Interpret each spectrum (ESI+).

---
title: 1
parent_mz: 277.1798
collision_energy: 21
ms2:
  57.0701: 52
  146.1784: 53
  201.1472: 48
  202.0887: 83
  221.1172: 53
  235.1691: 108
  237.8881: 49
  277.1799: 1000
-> Best ion formula, uncertain: C17H25O3+. Eluted at 25.2 min.

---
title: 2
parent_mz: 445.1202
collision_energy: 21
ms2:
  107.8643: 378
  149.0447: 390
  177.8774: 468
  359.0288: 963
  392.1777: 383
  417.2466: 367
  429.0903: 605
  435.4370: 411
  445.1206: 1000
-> Likely siloxane background ion. A better scan would help confirm this. Confidence 0.93. Eluted at 25.2 min.

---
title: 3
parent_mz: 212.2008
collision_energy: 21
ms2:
  140.1434: 174  # C9H18N+ (C4H8O lost)
  152.1439: 60  # C10H18N+ (C3H8O lost)
  169.8880: 62
  200.7677: 60
  200.9316: 58
  212.2009: 1000  # precursor
-> C13H26NO+; most likely C13H25NO as [M+H]+. No structure assigned. Confidence 0.70. Eluted at 25.2 min.

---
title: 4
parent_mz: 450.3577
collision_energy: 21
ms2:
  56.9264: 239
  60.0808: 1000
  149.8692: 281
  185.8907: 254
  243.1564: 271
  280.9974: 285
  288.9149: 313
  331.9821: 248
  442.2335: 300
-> Best ion formula, uncertain: C27H48NO4+. Much of the strong signal is not assigned to this ion. Eluted at 25.2 min.

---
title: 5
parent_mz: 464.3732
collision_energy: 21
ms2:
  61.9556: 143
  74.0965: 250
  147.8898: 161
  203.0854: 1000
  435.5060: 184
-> Ion formula C28H50NO4+; adduct and structure open. Eluted at 25.2 min.

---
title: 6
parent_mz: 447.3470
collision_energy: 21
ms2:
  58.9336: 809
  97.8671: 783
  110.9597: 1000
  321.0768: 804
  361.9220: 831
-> Best ion formula, uncertain: C28H47O4+. Much of the strong signal is not assigned to this ion. Eluted at 25.2 min.

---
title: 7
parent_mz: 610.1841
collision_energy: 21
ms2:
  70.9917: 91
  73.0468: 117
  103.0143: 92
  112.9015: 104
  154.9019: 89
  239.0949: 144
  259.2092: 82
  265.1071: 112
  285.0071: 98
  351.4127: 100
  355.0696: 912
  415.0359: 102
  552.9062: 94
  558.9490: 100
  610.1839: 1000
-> Likely siloxane background ion. A better scan would help confirm this. Confidence 0.93. Eluted at 25.2 min.

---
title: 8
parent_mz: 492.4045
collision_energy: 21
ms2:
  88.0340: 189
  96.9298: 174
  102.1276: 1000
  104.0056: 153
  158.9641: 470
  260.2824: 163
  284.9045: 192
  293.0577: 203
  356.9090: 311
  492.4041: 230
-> Best ion formula, uncertain: C30H54NO4+. A better scan would help confirm this. Much of the strong signal is not assigned to this ion. Eluted at 25.2 min.

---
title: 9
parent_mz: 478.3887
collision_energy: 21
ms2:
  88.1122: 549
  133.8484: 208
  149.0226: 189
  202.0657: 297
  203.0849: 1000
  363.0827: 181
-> Ion formula C29H52NO4+; adduct and structure open. A better scan would help confirm this. Eluted at 25.2 min.

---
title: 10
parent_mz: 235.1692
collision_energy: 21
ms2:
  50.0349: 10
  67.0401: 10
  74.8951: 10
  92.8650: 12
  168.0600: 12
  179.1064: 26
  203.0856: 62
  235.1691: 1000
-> Best ion formula, uncertain: C15H23O2+. A better scan would help confirm this. Eluted at 25.2 min.

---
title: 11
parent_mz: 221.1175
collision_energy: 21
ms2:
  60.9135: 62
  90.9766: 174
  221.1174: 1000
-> Best ion formula, uncertain: C13H17O3+. Possibly formed in the source. The spectrum may be mixed. Eluted at 25.2 min.

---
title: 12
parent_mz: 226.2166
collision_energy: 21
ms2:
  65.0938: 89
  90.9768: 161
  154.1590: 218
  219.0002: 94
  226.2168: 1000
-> Ion formula C14H28NO+; adduct and structure open. A better scan would help confirm this. The spectrum may be mixed. Eluted at 25.2 min.

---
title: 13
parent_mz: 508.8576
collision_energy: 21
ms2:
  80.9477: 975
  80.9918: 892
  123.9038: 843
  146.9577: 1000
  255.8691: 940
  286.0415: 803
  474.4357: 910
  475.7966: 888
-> Likely inorganic or metal-containing ion. Confidence 0.65. Eluted at 25.2 min.

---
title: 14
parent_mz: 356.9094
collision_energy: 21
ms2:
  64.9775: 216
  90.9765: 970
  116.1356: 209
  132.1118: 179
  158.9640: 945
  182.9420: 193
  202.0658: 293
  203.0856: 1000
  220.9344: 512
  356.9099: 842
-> Likely inorganic or metal-containing ion. Confidence 0.80. Eluted at 25.2 min.

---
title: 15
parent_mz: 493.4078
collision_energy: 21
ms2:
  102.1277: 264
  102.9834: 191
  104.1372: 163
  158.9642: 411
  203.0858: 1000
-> Best ion formula, uncertain: C30H54NO4+. The selected precursor is its M+1 isotope peak. The spectrum may be mixed. Eluted at 25.2 min.

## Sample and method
Organism: Homo sapiens; human cytomegalovirus
Mass spectrometer: Thermo Orbitrap Exploris 240
Strain: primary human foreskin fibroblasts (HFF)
Method: positive mode, reversed phase C18
Treatment: HCMV infection with vehicle (water)
Material: cultured primary fibroblast cells
Time: 72 hours post infection
Run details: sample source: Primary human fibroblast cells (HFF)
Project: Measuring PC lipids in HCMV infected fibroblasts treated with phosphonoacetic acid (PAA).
